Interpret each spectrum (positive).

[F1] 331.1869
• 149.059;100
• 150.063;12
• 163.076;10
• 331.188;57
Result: Tentative composition C18H28NaO4+. A better scan would help confirm this. tR 338 s.

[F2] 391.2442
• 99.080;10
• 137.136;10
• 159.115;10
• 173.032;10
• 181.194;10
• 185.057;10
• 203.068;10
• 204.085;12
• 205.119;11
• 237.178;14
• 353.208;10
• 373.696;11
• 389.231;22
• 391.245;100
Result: Tentative composition C21H36NaO5+. A better scan would help confirm this. tR 339 s.

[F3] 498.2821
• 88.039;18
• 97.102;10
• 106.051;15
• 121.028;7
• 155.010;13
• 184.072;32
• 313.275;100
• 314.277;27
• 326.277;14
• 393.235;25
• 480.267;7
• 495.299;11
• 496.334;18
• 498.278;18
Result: Fragment formulas: 313.275 C19H37O3+, 184.072 C5H15NO4P+, 155.010 C3H8O5P+, 121.028 C7H5O2+, 97.102 C7H13+, 88.039 C3H6NO2+. Probably LPS 16:0, C22H44NO9P, as [M+H]+. tR 339 s.

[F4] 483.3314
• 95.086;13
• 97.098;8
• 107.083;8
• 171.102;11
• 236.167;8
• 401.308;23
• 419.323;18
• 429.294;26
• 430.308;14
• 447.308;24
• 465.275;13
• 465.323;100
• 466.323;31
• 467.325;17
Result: Mass differences fit 2 H2O to 447.308. Fragments: 465.323 C27H45O6+, 447.308 C27H43O5+. Tentative composition C27H47O7+. tR 339 s.

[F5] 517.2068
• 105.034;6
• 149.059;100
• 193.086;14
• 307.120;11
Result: Fragments: 193.086 C11H13O3+, 149.059 C9H9O2+, 105.034 C7H5O+. Tentative composition C27H33O10+. tR 340 s.
Candidates for C27H32O10 [M+H]+, with the chance of each: O=C(CCCC(=O)OCCOCCOC(=O)c1ccccc1)OCCOCCOC(=O)c1ccccc1 (in silico) 15%; CC(C)(C(=O)OCCOCCOC(=O)c1ccccc1)C(=O)OCCOCCOC(=O)c1ccccc1 (in silico) 3%; not listed 82%

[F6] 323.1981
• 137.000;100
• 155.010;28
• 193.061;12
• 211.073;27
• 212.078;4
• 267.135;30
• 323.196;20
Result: Mass differences fit C4H8 to 267.135. Main product ions: 267.135 C11H24O5P+, 211.073 C7H16O5P+, 193.061 C7H14O4P+, 155.010 C3H8O5P+, 137.000 C3H6O4P+. Likely butyl 3-dibutoxyphosphorylpropanoate, CCCCOC(=O)CCP(=O)(OCCCC)OCCCC (C15H31O5P, [M+H]+). Likely class: Organic phosphonic acids and derivatives. tR 341 s.
Candidates for C15H31O5P [M+H]+, with the chance of each: butyl 3-dibutoxyphosphorylpropanoate, CCCCOC(=O)CCP(=O)(OCCCC)OCCCC 71%; not listed 29%

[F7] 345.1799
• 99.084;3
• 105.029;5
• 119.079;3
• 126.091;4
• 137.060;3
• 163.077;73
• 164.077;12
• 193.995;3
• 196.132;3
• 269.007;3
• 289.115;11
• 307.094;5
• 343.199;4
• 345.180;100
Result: Mass differences fit C4H8 to 289.115. Tentative composition C15H31NaO5P+. This ion alone may not settle the call. tR 342 s.

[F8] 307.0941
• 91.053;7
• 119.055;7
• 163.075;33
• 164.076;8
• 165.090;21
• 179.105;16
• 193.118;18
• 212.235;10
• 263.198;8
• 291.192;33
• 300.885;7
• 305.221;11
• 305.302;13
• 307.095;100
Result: Tentative composition C17H16NaO4+. A better scan would help confirm this. tR 342 s.

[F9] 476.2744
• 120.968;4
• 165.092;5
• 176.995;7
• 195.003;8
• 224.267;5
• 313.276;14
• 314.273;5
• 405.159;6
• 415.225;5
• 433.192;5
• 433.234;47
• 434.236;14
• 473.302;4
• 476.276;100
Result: Fragments: 433.234 C19H39NaO7P+, 195.003 C3H9NaO6P+. Probably LPE 16:0, C21H44NO7P, as [M+Na]+. tR 342 s.

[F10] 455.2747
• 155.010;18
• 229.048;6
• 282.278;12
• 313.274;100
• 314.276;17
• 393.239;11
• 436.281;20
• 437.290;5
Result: Fragments: 393.239 C19H38O6P+, 313.274 C19H37O3+, 155.010 C3H8O5P+. [M+H]+ of C21H43O8P; a weak lead is CCCCCCCCCCCCCC(=O)OCC(O)COP(=O)(O)OCC(O)CC or something close to it. tR 344 s.

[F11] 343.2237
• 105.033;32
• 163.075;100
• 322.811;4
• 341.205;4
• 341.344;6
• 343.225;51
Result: Likely Grindelic acid, CC1=CCC2C(C)(C)CCCC2(C)C12CCC(C)(CC(=O)O)O2 (C20H32O3, [M+Na]+). A better scan would help confirm this. tR 346 s.
Candidates for C20H32O3 [M+Na]+, with the chance of each: Grindelic acid, CC1=CCC2C(C)(C)CCCC2(C)C12CCC(C)(CC(=O)O)O2 76%; not listed 24%

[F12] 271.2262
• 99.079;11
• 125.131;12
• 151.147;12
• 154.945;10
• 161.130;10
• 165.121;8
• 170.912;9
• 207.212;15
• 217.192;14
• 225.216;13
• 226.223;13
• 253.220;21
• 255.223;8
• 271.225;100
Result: Assigned ions: 151.147 C11H19+, 125.131 C9H17+, 99.079 C6H11O+. Tentative composition C16H31O3+. tR 347 s.

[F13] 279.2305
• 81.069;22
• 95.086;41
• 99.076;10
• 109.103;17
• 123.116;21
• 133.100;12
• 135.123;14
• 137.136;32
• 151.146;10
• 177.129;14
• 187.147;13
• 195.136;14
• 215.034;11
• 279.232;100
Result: Fragments: 95.086 C7H11+, 81.069 C6H9+. The ion is C18H31O2+. tR 347 s.

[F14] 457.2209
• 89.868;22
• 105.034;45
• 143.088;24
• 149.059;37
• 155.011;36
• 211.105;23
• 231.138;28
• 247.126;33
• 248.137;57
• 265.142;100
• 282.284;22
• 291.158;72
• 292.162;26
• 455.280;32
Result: Fragments: 291.158 C17H23O4+, 265.142 C15H21O4+. Tentative composition C26H33O7+. tR 351 s.

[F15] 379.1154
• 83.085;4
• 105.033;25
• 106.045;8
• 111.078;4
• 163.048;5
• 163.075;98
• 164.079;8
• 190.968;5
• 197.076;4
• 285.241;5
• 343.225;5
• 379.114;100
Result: Assigned ions: 163.075 C10H11O2+, 111.078 C5H12NaO+, 105.033 C7H5O+. Likely formula C20H20O6 ([M+Na]+, ion C20H20NaO6+). tR 352 s.
Candidates for C20H20O6 [M+Na]+, with the chance of each: CC(COC(=O)C(C)OC(=O)c1ccccc1)OC(=O)c1ccccc1 (in silico) 6%; CC(COC(=O)c1ccccc1)OC(=O)C(C)OC(=O)c1ccccc1 (in silico) 4%; not listed 90%

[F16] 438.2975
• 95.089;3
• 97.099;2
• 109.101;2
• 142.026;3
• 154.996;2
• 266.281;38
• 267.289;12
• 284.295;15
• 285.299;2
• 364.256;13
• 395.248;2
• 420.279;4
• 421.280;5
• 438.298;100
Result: Main product ions: 284.295 C18H38NO+, 142.026 C2H9NO4P+. The ion is C21H45NO6P+. tR 354 s.

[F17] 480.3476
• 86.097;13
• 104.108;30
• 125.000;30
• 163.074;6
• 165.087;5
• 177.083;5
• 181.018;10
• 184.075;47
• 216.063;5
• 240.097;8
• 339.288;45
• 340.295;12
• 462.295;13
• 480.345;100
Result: Tentative composition C24H51NO6P+. A better scan would help confirm this. tR 355 s.

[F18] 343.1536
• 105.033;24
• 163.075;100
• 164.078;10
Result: Main product ions: 163.075 C10H11O2+, 105.033 C7H5O+. [M+H]+ of C20H22O5; probably Di(propylene glycol) dibenzoate, CC(COCC(C)OC(=O)c1ccccc1)OC(=O)c1ccccc1 or a near isomer. tR 356 s.
Candidates for C20H22O5 [M+H]+, with the chance of each: Di(propylene glycol) dibenzoate, CC(COCC(C)OC(=O)c1ccccc1)OC(=O)c1ccccc1 34%; 2-(2-benzoyloxypropoxy)propyl benzoate, CC(COC(=O)c1ccccc1)OCC(C)OC(=O)c1ccccc1 11%; 3-(3-benzoyloxypropoxy)propyl benzoate, O=C(OCCCOCCCOC(=O)c1ccccc1)c1ccccc1 10%; 2-(1-benzoyloxypropan-2-yloxy)propyl benzoate, CC(COC(=O)c1ccccc1)OC(C)COC(=O)c1ccccc1 9%; not listed 36%

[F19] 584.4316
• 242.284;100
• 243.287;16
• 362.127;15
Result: Candidate ion formulas, none certain: C36H58NO5+ (score 0.17, explains 42%). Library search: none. tR 356 s.

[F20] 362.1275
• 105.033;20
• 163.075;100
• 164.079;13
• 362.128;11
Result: Tentative composition C22H21NO2P+. Possibly formed in the source. tR 357 s.

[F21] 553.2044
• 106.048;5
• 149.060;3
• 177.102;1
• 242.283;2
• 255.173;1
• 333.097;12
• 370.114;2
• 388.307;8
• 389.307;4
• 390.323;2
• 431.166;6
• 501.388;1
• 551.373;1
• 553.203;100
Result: Tentative composition C28H34NaO10+. A better scan would help confirm this. tR 360 s.

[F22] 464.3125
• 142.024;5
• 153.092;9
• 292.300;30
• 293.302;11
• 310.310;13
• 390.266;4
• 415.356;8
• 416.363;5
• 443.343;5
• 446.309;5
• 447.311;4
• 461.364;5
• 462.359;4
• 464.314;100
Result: Peaks explained: 310.310 C20H40NO+, 292.300 C20H38N+. A weak lead: LPE O-18:2, C23H46NO6P, [M+H]+. tR 361 s.

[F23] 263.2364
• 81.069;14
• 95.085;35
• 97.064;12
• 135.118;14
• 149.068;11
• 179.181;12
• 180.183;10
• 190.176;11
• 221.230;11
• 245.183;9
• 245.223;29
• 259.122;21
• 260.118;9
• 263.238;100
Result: Small ions: 95.085 C7H11+, 81.069 C6H9+. No confident formula. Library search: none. tR 363 s.

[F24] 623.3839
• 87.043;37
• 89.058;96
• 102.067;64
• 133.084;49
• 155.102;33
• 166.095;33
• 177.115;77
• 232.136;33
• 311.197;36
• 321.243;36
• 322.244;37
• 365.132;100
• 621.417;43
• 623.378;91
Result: Small ions: 87.043 C4H7O2+. No confident formula. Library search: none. tR 363 s.

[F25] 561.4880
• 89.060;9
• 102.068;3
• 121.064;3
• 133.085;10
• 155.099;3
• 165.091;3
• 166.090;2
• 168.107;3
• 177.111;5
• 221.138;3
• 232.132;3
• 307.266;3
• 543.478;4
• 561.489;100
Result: Mass differences fit H2O to 543.478. Tentative composition C36H65O4+. tR 365 s.

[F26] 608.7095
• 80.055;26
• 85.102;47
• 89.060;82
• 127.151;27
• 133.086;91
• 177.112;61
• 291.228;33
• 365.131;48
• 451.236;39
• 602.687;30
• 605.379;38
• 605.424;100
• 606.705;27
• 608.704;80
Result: Small ions: 89.060 C4H9O2+. Often a marker: 89.060 (polyethylene glycol unit); isomers are possible. No confident formula. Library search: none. tR 365 s.

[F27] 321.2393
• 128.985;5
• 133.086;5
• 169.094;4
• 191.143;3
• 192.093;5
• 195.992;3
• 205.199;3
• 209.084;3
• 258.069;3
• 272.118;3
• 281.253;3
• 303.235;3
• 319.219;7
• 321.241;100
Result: Tentative composition C18H34NaO3+. A better scan would help confirm this. tR 365 s.

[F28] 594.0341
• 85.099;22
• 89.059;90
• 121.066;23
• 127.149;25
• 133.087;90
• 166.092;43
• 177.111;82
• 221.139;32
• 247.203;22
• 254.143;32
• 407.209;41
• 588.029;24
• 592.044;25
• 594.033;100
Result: Small ions: 127.149 C9H19+, 89.059 C4H9O2+. Often a marker: 89.059 (polyethylene glycol unit); isomers are possible. No confident formula. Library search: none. tR 365 s.

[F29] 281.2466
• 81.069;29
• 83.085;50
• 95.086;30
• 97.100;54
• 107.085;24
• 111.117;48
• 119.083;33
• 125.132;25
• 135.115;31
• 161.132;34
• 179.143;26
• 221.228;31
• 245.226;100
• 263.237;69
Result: Mass differences fit 2 H2O to 245.226. Likely formula C18H32O2 ([M+H]+, ion C18H33O2+). tR 365 s.

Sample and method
Organism: Homo sapiens
Instrument: maXis
Material: feces
Title: Danone fermentation study
